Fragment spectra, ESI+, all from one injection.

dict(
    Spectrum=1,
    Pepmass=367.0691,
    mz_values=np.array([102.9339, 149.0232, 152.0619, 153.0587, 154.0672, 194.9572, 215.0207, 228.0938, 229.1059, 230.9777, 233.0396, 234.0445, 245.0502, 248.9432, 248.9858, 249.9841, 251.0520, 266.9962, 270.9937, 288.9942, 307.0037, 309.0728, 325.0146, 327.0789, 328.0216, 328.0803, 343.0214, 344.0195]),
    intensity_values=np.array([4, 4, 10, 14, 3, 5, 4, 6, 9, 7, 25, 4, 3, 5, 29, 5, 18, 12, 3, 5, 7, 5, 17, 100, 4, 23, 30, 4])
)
Likely metal adduct ion. Elutes at 6.0 min.

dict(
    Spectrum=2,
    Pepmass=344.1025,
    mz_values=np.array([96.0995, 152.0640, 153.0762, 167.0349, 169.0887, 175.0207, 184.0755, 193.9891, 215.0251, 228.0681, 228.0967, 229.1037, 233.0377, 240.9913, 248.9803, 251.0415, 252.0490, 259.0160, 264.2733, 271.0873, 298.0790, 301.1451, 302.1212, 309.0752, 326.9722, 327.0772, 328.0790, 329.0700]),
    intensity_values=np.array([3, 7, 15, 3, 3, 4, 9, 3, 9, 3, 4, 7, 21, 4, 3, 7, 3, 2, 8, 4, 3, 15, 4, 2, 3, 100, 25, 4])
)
Likely metal adduct ion. Elutes at 6.5 min.

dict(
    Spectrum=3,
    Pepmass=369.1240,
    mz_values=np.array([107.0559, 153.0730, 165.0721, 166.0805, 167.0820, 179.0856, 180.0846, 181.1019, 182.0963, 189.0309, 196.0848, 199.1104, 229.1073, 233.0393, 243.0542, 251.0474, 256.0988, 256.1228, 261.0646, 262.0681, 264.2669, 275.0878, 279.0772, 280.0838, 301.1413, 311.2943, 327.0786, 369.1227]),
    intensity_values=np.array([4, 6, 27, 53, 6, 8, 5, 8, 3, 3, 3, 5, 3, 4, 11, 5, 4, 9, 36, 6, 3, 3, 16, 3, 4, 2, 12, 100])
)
Precursor loses C3H6 to 327.0786. Ion formula C21H22O4P+; adduct and structure open. Elutes at 6.7 min.

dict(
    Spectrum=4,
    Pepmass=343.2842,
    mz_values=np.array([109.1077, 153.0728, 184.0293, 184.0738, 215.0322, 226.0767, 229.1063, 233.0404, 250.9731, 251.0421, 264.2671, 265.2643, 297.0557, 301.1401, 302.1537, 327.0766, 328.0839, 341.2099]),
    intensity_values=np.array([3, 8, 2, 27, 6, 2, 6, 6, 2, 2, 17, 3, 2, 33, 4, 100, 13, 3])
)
Best ion formula, uncertain: C20H39O4+. This scan alone may not settle the call. Much of the strong signal is not assigned to this ion. Elutes at 6.7 min.

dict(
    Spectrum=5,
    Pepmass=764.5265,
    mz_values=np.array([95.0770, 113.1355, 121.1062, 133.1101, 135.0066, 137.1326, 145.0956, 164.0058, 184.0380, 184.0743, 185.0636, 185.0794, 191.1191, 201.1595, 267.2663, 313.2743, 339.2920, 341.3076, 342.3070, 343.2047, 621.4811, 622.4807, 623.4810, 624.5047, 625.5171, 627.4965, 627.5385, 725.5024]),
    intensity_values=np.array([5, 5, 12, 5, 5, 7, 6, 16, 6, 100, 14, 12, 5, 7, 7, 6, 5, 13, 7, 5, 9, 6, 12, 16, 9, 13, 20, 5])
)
C43H75NO8P+; most likely C43H74NO8P as [M+H]+. No structure assigned. This scan alone may not settle the call. Elutes at 7.2 min.

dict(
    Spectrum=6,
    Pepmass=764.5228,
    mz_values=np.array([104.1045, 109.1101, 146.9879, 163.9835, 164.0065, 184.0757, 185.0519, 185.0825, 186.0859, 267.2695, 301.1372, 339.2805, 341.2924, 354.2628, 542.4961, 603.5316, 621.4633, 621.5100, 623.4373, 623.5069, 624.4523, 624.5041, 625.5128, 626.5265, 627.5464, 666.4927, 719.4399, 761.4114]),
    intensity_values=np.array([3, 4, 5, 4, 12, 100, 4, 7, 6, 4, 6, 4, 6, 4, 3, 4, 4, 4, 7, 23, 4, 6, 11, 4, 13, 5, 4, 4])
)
Precursor loses C2H8NO4P to 623.5069. Best ion formula, uncertain: C43H75NO8P+. Elutes at 7.2 min.

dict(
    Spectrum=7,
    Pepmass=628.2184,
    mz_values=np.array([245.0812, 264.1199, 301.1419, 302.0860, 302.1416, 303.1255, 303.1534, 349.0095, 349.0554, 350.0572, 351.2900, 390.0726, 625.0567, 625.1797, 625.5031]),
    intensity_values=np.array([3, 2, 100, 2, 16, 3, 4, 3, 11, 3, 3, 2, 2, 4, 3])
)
Formula candidates: C26H39NNaO15+, score 0.27. Elutes at 7.5 min.

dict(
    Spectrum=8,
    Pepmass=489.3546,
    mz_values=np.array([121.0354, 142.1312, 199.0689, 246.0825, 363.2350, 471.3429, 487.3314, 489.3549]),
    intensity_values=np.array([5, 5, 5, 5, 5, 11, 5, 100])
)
Precursor loses H2O to 471.3429. Best ion formula, uncertain: C30H49O5+. This ion alone may not settle the call. Elutes at 7.6 min.

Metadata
Source given for the study: animalia
Instrument: maXis
Preparation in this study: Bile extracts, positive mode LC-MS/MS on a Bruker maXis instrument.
Material: bile
Method: positive mode LC-MS/MS, maXis
Dataset: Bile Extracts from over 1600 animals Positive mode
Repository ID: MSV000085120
